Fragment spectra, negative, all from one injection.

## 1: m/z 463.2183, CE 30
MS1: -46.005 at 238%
59.0139 999 C2H3O2-
61.9883 526
113.0606 593 C6H9O2-
148.9723 364 C3HO7-
217.0033 813
391.9193 360
Call: Ion formula probably C21H35O11-. Another ion of the same compound would help confirm this. (p = 0.89). Elutes at 1.2 min.

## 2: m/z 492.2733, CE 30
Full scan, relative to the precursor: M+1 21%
59.0139 74 C2H3O2-
61.9884 206
117.8530 53
295.2281 999 C18H31O3- loss of C5H12NO5P
476.9432 60
492.2683 74 C23H43NO8P- precursor
Call: Composition C23H43NO8P-; not identified further. Likely class: Glycerophospholipids. A better scan would help confirm this. (p = 0.96). Elutes at 1.2 min.

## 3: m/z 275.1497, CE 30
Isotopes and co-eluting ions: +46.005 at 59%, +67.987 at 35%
59.0139 894 C2H3O2-
78.0024 221
87.0091 408 C3H3O3- loss of C10H20O3
104.8594 210
105.1177 186
143.0722 403 C7H11O3- loss of C6H12O3
275.1503 999 C13H23O6- precursor
Call: Composition C13H23O6-; not identified further. A better scan would help confirm this. (p = 0.96). Elutes at 1.2 min.

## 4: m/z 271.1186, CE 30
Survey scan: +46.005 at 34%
59.0138 490 C2H3O2-
87.0086 439 C3H3O3- loss of C10H16O3
93.9344 326
97.0661 294 C6H9O- loss of C7H10O5
183.1033 394 C10H15O3- loss of C3H4O3
213.1489 332
227.1301 533
271.1196 999 C13H19O6- precursor
Call: Ion formula probably C13H19O6-. (p = 0.68). Elutes at 1.2 min.

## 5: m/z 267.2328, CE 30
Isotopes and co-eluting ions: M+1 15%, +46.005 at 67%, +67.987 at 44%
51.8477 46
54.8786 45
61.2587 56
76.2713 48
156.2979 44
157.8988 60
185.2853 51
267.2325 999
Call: Composition C17H31O2-; not identified further. A better scan would help confirm this. Elutes at 1.2 min.

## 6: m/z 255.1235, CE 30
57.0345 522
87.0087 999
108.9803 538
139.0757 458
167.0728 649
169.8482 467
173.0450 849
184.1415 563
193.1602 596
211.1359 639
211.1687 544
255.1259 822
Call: Ion formula probably C13H19O5-. The spectrum may be mixed. Elutes at 1.2 min.

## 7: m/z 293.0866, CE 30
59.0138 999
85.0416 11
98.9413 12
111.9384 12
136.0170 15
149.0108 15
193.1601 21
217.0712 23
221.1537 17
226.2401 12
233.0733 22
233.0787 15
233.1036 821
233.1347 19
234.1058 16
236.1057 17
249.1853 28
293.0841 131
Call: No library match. Formula candidates: C11H17O9- (score 0.42, explains 57%). The spectrum may be mixed. Elutes at 1.2 min.

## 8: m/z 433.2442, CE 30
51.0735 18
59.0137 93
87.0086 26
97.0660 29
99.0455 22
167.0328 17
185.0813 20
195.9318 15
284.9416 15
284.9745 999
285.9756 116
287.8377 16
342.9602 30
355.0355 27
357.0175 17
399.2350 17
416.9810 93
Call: Ion formula probably C21H37O9-. Another ion of the same compound would help confirm this. Some main peaks are unassigned, so the spectrum may be mixed. The spectrum may be mixed. Elutes at 1.2 min.

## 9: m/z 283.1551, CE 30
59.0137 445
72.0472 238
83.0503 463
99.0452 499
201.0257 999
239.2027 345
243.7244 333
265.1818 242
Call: Ion formula probably C15H23O5-. A better scan would help confirm this. The spectrum may be mixed. Elutes at 1.2 min.

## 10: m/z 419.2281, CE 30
57.0346 201 C3H5O-
59.0138 999 C2H3O2-
66.9764 188
87.0091 214 C3H3O3-
99.0451 239 C5H7O2-
113.0609 372 C6H9O2-
212.0612 209
220.9198 168
358.9944 495
Call: Composition C20H35O9-; not identified further. A better scan would help confirm this. (p = 0.92) The spectrum may be mixed. Elutes at 1.2 min.

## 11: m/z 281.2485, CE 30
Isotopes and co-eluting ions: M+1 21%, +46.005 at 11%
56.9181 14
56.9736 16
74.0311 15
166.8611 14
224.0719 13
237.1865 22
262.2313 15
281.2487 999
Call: Tentatively the lipid FA 18:1 (C18H34O2, [M-H]-). Elutes at 1.2 min.

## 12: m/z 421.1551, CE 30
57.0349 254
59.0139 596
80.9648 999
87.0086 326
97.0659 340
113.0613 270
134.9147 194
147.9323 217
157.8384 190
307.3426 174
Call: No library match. Formula candidates: C19H25N4O5S- (score 0.18, explains 60%). Elutes at 1.2 min.

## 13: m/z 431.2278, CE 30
59.0138 771 C2H3O2-
87.0090 318 C3H3O3-
97.0668 144 C6H9O-
99.0455 125 C5H7O2-
113.0609 153 C6H9O2-
143.0715 233 C7H11O3-
205.0812 122
353.0367 999
371.0485 201
419.9698 137
Call: Composition C21H35O9-; not identified further. A better scan would help confirm this. (p = 0.98) The spectrum may be mixed. Elutes at 1.2 min.

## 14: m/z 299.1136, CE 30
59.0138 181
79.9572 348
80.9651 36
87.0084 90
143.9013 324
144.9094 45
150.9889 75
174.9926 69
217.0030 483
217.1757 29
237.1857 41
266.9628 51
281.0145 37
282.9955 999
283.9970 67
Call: Ion formula probably C14H19O7-. This spectrum alone may not be enough to confirm it. The spectrum may be mixed. Elutes at 1.2 min.

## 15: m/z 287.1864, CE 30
59.0138 999 C2H3O2-
80.9748 75
87.0084 139 C3H3O3-
99.0449 89 C5H7O2- loss of C10H20O3
113.0612 80 C6H9O2- loss of C9H18O3
115.0761 145 C6H11O2- loss of C9H16O3
129.0923 516 C7H13O2- loss of C8H14O3
227.9718 107
287.1884 165 C15H27O5- precursor
Call: Ion formula probably C15H27O5-. (p = 0.62) The spectrum may be mixed. Elutes at 1.2 min.

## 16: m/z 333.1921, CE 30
51.9105 76
57.0346 188 C3H5O-
58.9228 67
59.0138 999 C2H3O2-
87.0089 329 C3H3O3-
95.0504 131 C6H7O-
97.0658 111 C6H9O-
113.0613 169 C6H9O2-
143.0716 130 C7H11O3- loss of C9H18O4
Call: Ion formula probably C16H29O7-. Another ion of the same compound would help confirm this. (p = 0.90) The spectrum may be mixed. Elutes at 1.2 min.

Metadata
Organism: Caenorhabditis elegans
Acquired on: Thermo Orbitrap ID-X Tribrid
This injection: method: negative mode lipidomics, C18; medium: NGM plates with OP50, 51 mM NaCl; material: whole worms (day 1 adults); time: day 1 adult; genotype: osm-8(dr170) mutant; sample source: C.Elegans tissue
Study: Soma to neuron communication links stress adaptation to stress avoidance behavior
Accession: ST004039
